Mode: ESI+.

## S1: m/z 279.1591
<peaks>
149.0231 = 100 [C8H5O3+];
52.0320 = 4;
171.0628 = 3;
167.0347 = 3;
79.0487 = 3
</peaks>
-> C16H23O4+; most likely C16H22O4 as [M+H]+. No structure assigned. Class: Benzene and substituted derivatives. RT = 5.5 min Collision energy 30.
Ranked candidates for C16H22O4 [M+H]+: 26% Dibutyl phthalate, CCCCOC(=O)c1ccccc1C(=O)OCCCC | 7% Diisobutyl phthalate, CC(C)COC(=O)c1ccccc1C(=O)OCC(C)C | 4% Octyl hydrogen phthalate, CCCCCCCCOC(=O)c1ccccc1C(=O)O | 63% not listed

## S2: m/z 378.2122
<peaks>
99.0439 = 100 [C5H7O2+];
113.0596 = 42 [C6H9O2+];
57.0337 = 38 [C3H5O+];
295.9646 = 37;
59.0490 = 36 [C3H7O+];
74.0961 = 34;
159.1157 = 34 [C12H15+];
181.8628 = 33
</peaks>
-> The ion is C17H32NO8+. A better scan would help confirm this. RT = 5.5 min Collision energy 30.

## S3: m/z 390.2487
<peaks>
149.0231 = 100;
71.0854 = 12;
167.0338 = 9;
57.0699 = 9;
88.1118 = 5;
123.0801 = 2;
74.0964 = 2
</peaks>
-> By mass alone: 88.1118 C5H14N+, 71.0854 C5H11+, 57.0699 C4H9+. RT = 5.5 min Collision energy 30.

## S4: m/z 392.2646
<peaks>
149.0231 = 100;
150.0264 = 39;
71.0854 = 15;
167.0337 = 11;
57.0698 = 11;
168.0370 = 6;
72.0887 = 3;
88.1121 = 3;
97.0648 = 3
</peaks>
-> By mass alone: 71.0854 C5H11+, 57.0698 C4H9+. The spectrum may be mixed. RT = 5.5 min Collision energy 30.

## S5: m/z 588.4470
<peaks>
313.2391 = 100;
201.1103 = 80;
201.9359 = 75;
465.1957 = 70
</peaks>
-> The ion is C32H62NO8+. A better scan would help confirm this. The spectrum may be mixed. RT = 5.5 min Collision energy 30.

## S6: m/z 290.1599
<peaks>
169.0860 = 100 [C9H13O3+];
215.0965 = 23;
101.0592 = 21 [C5H9O2+];
275.7599 = 16;
274.2869 = 16
</peaks>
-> Best ion formula, uncertain: C13H24NO6+. RT = 5.6 min Collision energy 30.
Ranked candidates: 26% diethyl 2-[(2S)-4-methyl-1-nitropentan-2-yl]propanedioate, CCOC(=O)C(C(=O)OCC)C(CC(C)C)C[N+](=O)[O-] as [M+H]+ | 6% CC1(C)OC2CC3(CC(O)C2O1)OC(C)(C)OC3=O as [M+NH4]+ | 68% not listed

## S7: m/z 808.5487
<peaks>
184.0731 = 100;
625.4832 = 9 [C40H65O5+];
146.9818 = 5 [C2H5NaO4P+];
86.0965 = 4;
185.0772 = 3;
808.5463 = 3 [precursor];
624.4696 = 3;
626.4771 = 2;
88.1125 = 2
</peaks>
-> Best ion formula, uncertain: C43H80NNaO9P+. Another ion of the same compound would help confirm this. RT = 5.6 min Collision energy 30.

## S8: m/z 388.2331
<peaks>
129.0544 = 100 [C6H9O3+];
88.1119 = 91 [C5H14N+];
147.0657 = 36 [C6H11O4+];
59.0604 = 22;
154.8504 = 18;
199.2435 = 16;
168.0574 = 16 [C12H8O+•]
</peaks>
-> Best ion formula, uncertain: C19H34NO7+. The spectrum may be mixed. RT = 5.6 min Collision energy 30.

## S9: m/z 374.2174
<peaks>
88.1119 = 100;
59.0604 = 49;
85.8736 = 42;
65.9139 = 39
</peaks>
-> Best ion formula, uncertain: C18H32NO7+. A better scan would help confirm this. Much of the strong signal is not assigned to this ion. The spectrum may be mixed. RT = 5.6 min Collision energy 30.

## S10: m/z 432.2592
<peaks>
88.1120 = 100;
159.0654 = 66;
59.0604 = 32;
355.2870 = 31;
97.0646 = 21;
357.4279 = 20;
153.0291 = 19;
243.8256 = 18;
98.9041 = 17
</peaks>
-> By mass alone: 159.0654 C7H11O4+, 153.0291 C6H5N2O3+, 97.0646 C6H9O+, 88.1120 C5H14N+, 59.0604 C2H7N2+. The spectrum may be mixed. RT = 5.6 min Collision energy 30.

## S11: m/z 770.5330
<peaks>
184.0732 = 100 [C5H15NO4P+];
185.0761 = 8;
124.9997 = 2
</peaks>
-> Tentatively the lipid PC 34:4;O (C42H76NO9P, [M+H]+). RT = 5.6 min Collision energy 30.

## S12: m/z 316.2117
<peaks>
102.0913 = 100 [C5H12NO+];
111.0440 = 78 [C6H7O2+];
316.2095 = 75 [precursor];
88.1119 = 60 [C5H14N+]
</peaks>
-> Best ion formula, uncertain: C16H30NO5+. RT = 5.6 min Collision energy 30.

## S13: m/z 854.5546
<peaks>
184.0732 = 100 [C5H15NO4P+];
185.0766 = 2
</peaks>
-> Best ion formula, uncertain: C46H81NO11P+. RT = 5.6 min Collision energy 30.

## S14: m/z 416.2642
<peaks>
88.1121 = 100 [C5H14N+];
102.1276 = 57 [C6H16N+];
162.1696 = 39;
229.9432 = 36;
222.9158 = 29
</peaks>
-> Best ion formula, uncertain: C21H38NO7+. Another ion of the same compound would help confirm this. The spectrum may be mixed. RT = 5.6 min Collision energy 30.

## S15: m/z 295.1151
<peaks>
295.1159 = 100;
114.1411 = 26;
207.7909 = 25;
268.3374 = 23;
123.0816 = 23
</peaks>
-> Best ion formula, uncertain: C13H20NaO6+. Another ion of the same compound would help confirm this. The spectrum may be mixed. RT = 5.6 min Collision energy 30.

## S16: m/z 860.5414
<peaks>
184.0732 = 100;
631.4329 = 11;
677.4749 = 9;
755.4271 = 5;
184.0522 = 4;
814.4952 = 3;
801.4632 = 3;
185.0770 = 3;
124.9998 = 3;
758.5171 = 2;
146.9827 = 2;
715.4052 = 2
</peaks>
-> Best ion formula, uncertain: C46H80NNaO10P+. Another ion of the same compound would help confirm this. RT = 5.6 min Collision energy 30.

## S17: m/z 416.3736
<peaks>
88.1119 = 100;
272.7586 = 35;
131.0085 = 32;
102.1280 = 31;
81.9544 = 31;
292.1192 = 30;
113.0595 = 29 [C6H9O2+];
92.9669 = 26
</peaks>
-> Best ion formula, uncertain: C24H50NO4+. RT = 5.6 min Collision energy 30.

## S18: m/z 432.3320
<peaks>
88.1119 = 100;
159.0658 = 57 [C7H11O4+];
355.2818 = 42;
59.0603 = 36;
97.0654 = 31 [C6H9O+];
167.8878 = 24;
119.0858 = 22 [C9H11+];
62.0366 = 19
</peaks>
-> The ion is C23H46NO6+. A better scan would help confirm this. The spectrum may be mixed. RT = 5.6 min Collision energy 30.

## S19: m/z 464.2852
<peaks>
74.0961 = 100 [C4H12N+];
102.1279 = 28 [C6H16N+];
99.0438 = 20 [C5H7O2+];
346.6863 = 18;
215.1850 = 18
</peaks>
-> Best ion formula, uncertain: C22H42NO9+. Another ion of the same compound would help confirm this. The spectrum may be mixed. RT = 5.6 min Collision energy 30.

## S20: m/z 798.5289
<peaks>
184.0732 = 100 [C5H15NO4P+];
86.0961 = 4;
185.0762 = 3
</peaks>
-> C43H77NO10P+; most likely C43H76NO10P as [M+H]+. No structure assigned. Class: Glycerophospholipids. The spectrum may be mixed. RT = 5.6 min Collision energy 30.
Ranked candidates for C43H76NO10P [M+H]+: 15% CCCCCCCCCCCCCCC(=O)OCC(COP(=O)([O-])OCC[N+](C)(C)C)OC(=O)CCCC=CCC1C=CC(=O)C1C=CC(O)CCCCC | 7% CCCCCCCCCCCCCCC(=O)OC(COC(=O)CCCC=CCC1C=CC(=O)C1C=CC(O)CCCCC)COP(=O)([O-])OCC[N+](C)(C)C | 78% not listed

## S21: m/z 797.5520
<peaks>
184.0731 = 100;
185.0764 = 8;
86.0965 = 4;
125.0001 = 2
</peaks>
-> Probably PC 36:5;O, C44H78NO9P, as [M+H]+. The selected precursor is its M+1 isotope peak. RT = 5.6 min Collision energy 30.

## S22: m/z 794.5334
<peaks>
184.0731 = 100 [C5H15NO4P+];
611.4682 = 3;
125.0001 = 3;
653.4741 = 3;
185.0771 = 3;
794.5296 = 3 [precursor];
86.0963 = 2
</peaks>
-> Probably PC 36:6;O, C44H76NO9P, as [M+H]+. RT = 5.6 min Collision energy 30.

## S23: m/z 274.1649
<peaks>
239.1292 = 100;
193.1223 = 69 [C12H17O2+ loss of CH7NO3];
113.0596 = 58 [C6H9O2+];
221.1164 = 41 [C13H17O3+ loss of 2 H2O + NH3]
</peaks>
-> Best ion formula, uncertain: C13H24NO5+. A better scan would help confirm this. The spectrum may be mixed. RT = 5.6 min Collision energy 30.

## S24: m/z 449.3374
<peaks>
59.0603 = 100 [C2H7N2+];
88.1118 = 23 [C5H14N+];
62.9668 = 12;
334.7470 = 11;
369.9068 = 11
</peaks>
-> Best ion formula, uncertain: C26H45N2O4+. A better scan would help confirm this. The spectrum may be mixed. RT = 5.6 min Collision energy 30.

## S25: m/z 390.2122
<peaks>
149.0231 = 100 [C8H5O3+];
71.0853 = 12 [C5H11+];
167.0344 = 9 [C8H7O4+];
57.0699 = 9 [C4H9+];
88.1119 = 4;
97.0642 = 2;
74.0964 = 2;
330.3118 = 2;
271.0322 = 2
</peaks>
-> Best ion formula, uncertain: C18H32NO8+. The call may need more than this one scan. The spectrum may be mixed. RT = 5.6 min Collision energy 30.

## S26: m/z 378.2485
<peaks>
99.0440 = 100 [C5H7O2+];
97.0645 = 48 [C6H9O+];
57.0336 = 45 [C3H5O+];
88.1121 = 43;
115.0759 = 43 [C6H11O2+];
307.1899 = 40 [C18H27O4+ loss of H9NO3];
239.0053 = 39;
55.0543 = 38 [C4H7+];
369.7993 = 35;
236.9619 = 35
</peaks>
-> The ion is C18H36NO7+. A better scan would help confirm this. The spectrum may be mixed. RT = 5.6 min Collision energy 30.

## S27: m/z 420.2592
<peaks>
101.0602 = 100 [C5H9O2+];
59.0604 = 97;
97.0643 = 86 [C6H9O+];
93.0060 = 82;
287.0543 = 74
</peaks>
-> The ion is C20H38NO8+. A better scan would help confirm this. RT = 5.6 min Collision energy 30.

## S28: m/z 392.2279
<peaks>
149.0232 = 100 [C8H5O3+];
150.0266 = 41;
71.0854 = 14 [C5H11+];
167.0338 = 11 [C8H7O4+];
57.0698 = 10 [C4H9+];
168.0375 = 5;
88.1121 = 5 [C5H14N+];
72.0889 = 4;
113.0592 = 2
</peaks>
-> Best ion formula, uncertain: C18H34NO8+. Another ion of the same compound would help confirm this. The spectrum may be mixed. RT = 5.6 min Collision energy 30.

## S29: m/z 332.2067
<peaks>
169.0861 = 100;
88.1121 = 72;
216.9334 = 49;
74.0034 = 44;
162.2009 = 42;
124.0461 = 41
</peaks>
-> Best ion formula, uncertain: C16H30NO6+. A better scan would help confirm this. RT = 5.6 min Collision energy 30.

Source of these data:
Organism: Caenorhabditis elegans
Instrument: Thermo Orbitrap ID-X Tribrid
Genotype: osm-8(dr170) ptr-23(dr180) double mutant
Time: day 1 adult
Medium: NGM plates with OP50, 51 mM NaCl
Material: whole worms (day 1 adults)
Method: positive mode lipidomics, C18
This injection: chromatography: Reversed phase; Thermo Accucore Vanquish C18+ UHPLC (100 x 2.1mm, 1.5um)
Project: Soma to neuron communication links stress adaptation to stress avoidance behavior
